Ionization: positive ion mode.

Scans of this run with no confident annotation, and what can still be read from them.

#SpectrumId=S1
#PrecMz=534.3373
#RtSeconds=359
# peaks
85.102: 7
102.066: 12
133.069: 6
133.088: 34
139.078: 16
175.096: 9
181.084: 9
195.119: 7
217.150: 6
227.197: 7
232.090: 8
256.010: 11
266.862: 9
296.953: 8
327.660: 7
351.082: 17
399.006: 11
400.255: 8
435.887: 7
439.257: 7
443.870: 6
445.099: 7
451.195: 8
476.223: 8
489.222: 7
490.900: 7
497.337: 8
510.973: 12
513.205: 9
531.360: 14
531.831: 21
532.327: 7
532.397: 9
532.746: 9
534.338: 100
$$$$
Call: Small ions: 102.066 C3H8N3O+, 85.102 C6H13+. No confident formula. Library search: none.

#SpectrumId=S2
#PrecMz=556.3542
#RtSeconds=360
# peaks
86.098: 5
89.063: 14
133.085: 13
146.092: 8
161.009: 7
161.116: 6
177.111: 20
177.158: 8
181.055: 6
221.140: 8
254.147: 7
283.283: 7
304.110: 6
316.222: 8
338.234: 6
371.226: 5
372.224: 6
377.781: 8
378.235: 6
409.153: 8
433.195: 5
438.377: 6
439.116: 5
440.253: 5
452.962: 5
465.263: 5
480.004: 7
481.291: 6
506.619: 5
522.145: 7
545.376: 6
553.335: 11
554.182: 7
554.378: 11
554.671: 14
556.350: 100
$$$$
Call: Small ions: 146.092 C5H12N3O2+. No confident formula. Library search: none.

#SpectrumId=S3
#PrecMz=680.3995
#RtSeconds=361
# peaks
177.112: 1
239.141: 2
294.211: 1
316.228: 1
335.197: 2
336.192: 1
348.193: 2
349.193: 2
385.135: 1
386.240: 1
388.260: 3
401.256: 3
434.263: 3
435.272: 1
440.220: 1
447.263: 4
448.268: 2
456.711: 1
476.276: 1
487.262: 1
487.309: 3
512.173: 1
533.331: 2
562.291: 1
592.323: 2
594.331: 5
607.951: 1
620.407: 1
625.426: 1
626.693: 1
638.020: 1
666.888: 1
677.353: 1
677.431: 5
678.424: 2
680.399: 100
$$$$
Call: Best ion formula, uncertain: C35H55N5NaO7+. Confidence 0.61.
Peaks: 239.141 C15H20NaO+; 316.228 C20H30NO2+; 348.193 C21H27NNaO2+; 440.220 C26H32O6+•; 487.262 C24H38N3NaO6+•; 680.399 C35H55N5NaO7+ precursor

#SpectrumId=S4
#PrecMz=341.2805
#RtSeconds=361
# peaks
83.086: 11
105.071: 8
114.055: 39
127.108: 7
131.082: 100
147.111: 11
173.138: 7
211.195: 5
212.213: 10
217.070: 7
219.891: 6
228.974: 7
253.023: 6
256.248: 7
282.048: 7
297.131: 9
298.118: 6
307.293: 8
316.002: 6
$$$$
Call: Best ion formula, uncertain: C19H37N2O3+. Confidence 0.76.
Chance of each structure for C19H36N2O3 [M+H]+: CCCCCCCCCCCCCC(=O)NC(C)C(=O)NCC=O: 0.05; N-[(2R)-5-amino-1,5-dioxopentan-2-yl]tetradecanamide, CCCCCCCCCCCCCC(=O)NC(C=O)CCC(N)=O: 0.04; 4-(tetradecanoylamino)pyrrolidine-2-carboxylic acid, CCCCCCCCCCCCCC(=O)NC1CNC(C(=O)O)C1: 0.04; other: 0.87
Peaks: 83.086 C6H11+; 114.055 C5H8NO2+; 131.082 C5H11N2O2+

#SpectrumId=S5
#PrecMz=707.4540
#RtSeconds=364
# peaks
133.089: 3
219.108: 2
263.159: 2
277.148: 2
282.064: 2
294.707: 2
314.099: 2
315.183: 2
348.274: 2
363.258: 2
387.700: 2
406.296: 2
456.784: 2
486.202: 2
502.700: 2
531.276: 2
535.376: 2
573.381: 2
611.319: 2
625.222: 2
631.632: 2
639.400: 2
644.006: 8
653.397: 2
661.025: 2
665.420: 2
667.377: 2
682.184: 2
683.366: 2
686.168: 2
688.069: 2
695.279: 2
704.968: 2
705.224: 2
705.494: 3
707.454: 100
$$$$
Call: Best ion formula, uncertain: C34H68NaO13+. A better scan would help confirm this.

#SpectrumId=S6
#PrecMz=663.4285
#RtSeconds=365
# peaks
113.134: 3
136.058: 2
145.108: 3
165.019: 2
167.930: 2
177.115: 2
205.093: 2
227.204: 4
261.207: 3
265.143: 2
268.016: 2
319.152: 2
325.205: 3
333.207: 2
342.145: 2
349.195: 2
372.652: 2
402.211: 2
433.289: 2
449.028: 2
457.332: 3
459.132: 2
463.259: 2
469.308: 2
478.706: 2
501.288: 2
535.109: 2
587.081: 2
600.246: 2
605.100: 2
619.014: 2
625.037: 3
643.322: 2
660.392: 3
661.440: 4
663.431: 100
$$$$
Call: Best ion formula, uncertain: C32H64NaO12+. This ion alone may not settle the call.

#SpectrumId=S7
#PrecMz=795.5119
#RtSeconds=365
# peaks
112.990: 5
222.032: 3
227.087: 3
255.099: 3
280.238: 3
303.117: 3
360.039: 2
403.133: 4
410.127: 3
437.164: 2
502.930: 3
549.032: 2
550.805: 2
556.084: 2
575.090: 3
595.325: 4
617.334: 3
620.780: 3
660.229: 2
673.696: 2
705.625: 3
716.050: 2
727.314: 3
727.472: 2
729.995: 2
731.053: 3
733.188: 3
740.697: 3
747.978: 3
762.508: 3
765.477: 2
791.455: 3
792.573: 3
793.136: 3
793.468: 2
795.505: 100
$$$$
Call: Best ion formula, uncertain: C38H76NaO15+. This ion alone may not settle the call.

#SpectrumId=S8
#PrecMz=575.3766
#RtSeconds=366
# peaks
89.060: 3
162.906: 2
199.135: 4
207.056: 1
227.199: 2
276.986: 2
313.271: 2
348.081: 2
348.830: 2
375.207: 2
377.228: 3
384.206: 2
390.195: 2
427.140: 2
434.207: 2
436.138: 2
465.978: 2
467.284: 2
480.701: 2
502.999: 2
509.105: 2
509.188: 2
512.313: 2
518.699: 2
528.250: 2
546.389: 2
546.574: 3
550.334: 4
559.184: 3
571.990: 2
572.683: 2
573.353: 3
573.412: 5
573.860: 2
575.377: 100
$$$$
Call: Best ion formula, uncertain: C28H56NaO10+. A better scan would help confirm this.

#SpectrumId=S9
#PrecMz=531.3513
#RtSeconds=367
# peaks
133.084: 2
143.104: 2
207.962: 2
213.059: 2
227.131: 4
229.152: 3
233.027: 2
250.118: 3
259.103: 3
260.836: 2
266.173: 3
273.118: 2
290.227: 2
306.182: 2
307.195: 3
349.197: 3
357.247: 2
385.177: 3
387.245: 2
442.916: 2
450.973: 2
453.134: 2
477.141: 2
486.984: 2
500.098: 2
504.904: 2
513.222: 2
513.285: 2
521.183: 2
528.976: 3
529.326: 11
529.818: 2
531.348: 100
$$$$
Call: Best ion formula, uncertain: C26H52NaO9+. This ion alone may not settle the call.

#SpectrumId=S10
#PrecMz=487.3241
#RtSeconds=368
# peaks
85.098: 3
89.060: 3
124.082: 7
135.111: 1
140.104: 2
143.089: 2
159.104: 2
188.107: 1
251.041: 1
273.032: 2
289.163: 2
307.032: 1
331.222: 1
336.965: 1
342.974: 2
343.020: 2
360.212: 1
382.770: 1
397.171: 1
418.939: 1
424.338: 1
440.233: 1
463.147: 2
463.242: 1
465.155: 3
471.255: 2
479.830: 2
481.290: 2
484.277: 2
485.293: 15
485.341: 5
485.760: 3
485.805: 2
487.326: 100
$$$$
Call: Best ion formula, uncertain: C24H48NaO8+. This ion alone may not settle the call.

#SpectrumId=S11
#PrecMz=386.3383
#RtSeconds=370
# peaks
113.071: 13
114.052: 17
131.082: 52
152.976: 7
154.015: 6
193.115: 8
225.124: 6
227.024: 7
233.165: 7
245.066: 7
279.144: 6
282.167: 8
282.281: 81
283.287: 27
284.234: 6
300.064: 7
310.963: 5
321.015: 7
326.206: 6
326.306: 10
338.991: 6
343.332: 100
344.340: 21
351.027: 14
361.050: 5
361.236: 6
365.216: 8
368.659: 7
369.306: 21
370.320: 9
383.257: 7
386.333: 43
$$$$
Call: Losses from the precursor: HNCO to 343.332. Small ions: 113.071 C5H9N2O+. No confident formula. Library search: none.

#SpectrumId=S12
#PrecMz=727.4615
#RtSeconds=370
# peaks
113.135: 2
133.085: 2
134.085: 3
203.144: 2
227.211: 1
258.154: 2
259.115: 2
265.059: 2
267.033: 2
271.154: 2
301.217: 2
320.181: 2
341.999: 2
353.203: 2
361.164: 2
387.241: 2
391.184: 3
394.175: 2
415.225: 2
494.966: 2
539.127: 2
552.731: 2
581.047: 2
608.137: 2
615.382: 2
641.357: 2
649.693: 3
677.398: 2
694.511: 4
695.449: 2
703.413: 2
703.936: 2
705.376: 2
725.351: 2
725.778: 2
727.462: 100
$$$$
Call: Best ion formula, uncertain: C39H67O12+. A better scan would help confirm this.

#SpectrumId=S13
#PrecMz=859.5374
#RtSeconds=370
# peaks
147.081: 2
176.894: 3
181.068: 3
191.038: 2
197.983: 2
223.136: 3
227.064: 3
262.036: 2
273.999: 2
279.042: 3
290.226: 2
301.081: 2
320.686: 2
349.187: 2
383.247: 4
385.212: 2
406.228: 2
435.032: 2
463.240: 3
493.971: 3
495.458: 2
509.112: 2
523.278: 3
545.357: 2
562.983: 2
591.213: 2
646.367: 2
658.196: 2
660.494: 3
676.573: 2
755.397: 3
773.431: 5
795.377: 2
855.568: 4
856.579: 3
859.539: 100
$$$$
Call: Best ion formula, uncertain: C43H80NaO15+. A better scan would help confirm this.

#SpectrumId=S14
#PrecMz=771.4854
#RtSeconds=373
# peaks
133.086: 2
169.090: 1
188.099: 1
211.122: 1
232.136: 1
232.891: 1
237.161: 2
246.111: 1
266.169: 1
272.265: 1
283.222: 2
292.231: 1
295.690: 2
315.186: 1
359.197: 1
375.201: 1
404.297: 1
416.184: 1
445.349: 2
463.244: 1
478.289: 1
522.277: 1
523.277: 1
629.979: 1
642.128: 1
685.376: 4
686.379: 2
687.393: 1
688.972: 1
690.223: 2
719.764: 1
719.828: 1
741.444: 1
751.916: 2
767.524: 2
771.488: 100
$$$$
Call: Best ion formula, uncertain: C41H71O13+. A better scan would help confirm this.

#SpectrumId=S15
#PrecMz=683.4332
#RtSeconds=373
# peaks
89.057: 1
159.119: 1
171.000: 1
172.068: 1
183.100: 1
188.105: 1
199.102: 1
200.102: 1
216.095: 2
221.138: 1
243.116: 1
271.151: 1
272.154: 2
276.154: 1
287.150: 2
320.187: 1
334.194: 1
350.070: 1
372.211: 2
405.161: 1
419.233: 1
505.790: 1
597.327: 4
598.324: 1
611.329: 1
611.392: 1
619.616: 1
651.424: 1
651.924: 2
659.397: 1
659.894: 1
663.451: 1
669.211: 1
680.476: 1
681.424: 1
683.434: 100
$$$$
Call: Best ion formula, uncertain: C37H63O11+. A better scan would help confirm this.
